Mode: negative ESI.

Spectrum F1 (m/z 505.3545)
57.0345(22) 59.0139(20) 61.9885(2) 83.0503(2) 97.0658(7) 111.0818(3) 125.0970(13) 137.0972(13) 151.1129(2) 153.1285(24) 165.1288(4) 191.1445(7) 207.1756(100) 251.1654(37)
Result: Candidate ion formulas, none certain: C30H49O6- (score 0.68, explains 96%). The first would be C30H50O6 as [M-H]-. If C30H49O6-: fragments: 251.1654 C15H23O3-, 207.1756 C14H23O-, 191.1445 C13H19O-, 153.1285 C10H17O-, 137.0972 C9H13O-, 125.0970 C8H13O-, 97.0658 C6H9O-, 59.0139 C2H3O2-, 57.0345 C3H5O-. CE 27.5.

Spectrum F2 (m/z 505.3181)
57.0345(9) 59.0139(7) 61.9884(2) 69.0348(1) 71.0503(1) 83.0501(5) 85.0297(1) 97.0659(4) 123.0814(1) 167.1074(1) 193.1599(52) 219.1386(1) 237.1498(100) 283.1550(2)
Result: Candidate ion formulas, none certain: C29H45O7- (score 0.41, explains 91%). By mass alone: 59.0139 C2H3O2-, 57.0345 C3H5O-. CE 27.5.

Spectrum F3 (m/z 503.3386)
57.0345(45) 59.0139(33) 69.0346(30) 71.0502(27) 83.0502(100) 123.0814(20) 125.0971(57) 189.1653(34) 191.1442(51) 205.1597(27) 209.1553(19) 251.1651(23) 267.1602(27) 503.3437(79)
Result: Candidate ion formulas, none certain: C30H47O6- (score 0.79, explains 91%). The first would be C30H48O6 as [M-H]-. If C30H47O6-: fragments: 267.1602 C15H23O4-, 251.1651 C15H23O3-, 209.1553 C13H21O2-, 205.1597 C14H21O-, 191.1442 C13H19O-, 189.1653 C14H21-, 125.0971 C8H13O-, 123.0814 C8H11O-, 83.0502 C5H7O-, 71.0502 C4H7O-, 69.0346 C4H5O-, 59.0139 C2H3O2-, 57.0345 C3H5O-. CE 27.5.

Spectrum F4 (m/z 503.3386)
57.0345(1) 59.0139(4)(C2H3O2-) 61.9884(1) 69.0344(1) 83.0503(7)(C5H7O-) 205.1601(4)(C14H21O-) 207.1762(2) 249.1499(100)(C15H21O3-) 250.1535(3) 251.1659(10)(C15H23O3-)
Result: Tentative composition C30H47O6-. Estimated probability 0.67. CE 27.5.

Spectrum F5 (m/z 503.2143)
59.0139(100)(C2H3O2-) 71.0141(5)(C3H3O2-) 71.0505(3) 73.0296(2) 85.0299(2) 101.0246(2) 113.0244(2) 147.1184(1) 161.0458(8)(C6H9O5-) 163.1126(1) 189.1289(5)(C13H17O-) 219.1384(1) 281.1399(44)(C15H21O5-) 503.2153(5)(precursor)
Result: Likely formula C21H32O10 ([M+CH3COO]-, ion C23H35O12-). Estimated probability 0.72. CE 27.5.

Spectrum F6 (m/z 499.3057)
57.0346(5)(C3H5O-) 59.0139(100)(C2H3O2-) 61.9884(19) 83.0505(5)(C5H7O-) 85.0297(3) 97.0297(3) 111.0819(3) 125.0244(3) 137.0242(9)(C7H5O3-) 165.0195(13)(C8H5O4-) 199.1340(8)(C11H19O3-) 288.0648(4) 439.3097(4) 499.3092(4)(precursor)
Result: Tentative composition C30H43O6-. Estimated probability 0.58. CE 27.5.

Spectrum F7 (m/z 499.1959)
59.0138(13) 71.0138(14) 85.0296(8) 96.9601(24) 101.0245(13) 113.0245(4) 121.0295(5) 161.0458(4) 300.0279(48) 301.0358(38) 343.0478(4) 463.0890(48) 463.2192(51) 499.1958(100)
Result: Neutral losses: HCl to 463.2192. By mass alone: 161.0458 C6H9O5-, 113.0245 C5H5O3-, 101.0245 C4H5O3-, 85.0296 C4H5O2-, 71.0138 C3H3O2-, 59.0138 C2H3O2-. CE 27.5.

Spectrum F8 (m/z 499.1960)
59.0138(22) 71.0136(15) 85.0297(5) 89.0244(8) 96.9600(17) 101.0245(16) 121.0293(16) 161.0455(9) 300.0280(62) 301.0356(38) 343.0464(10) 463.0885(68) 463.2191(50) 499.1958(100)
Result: Neutral losses: HCl to 463.2191. By mass alone: 121.0293 C7H5O2-, 101.0245 C4H5O3-, 89.0244 C3H5O3-, 85.0297 C4H5O2-, 71.0136 C3H3O2-, 59.0138 C2H3O2-. CE 27.5.

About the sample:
Study organism: Illicium henryi
Instrument: Q Exactive
Dataset: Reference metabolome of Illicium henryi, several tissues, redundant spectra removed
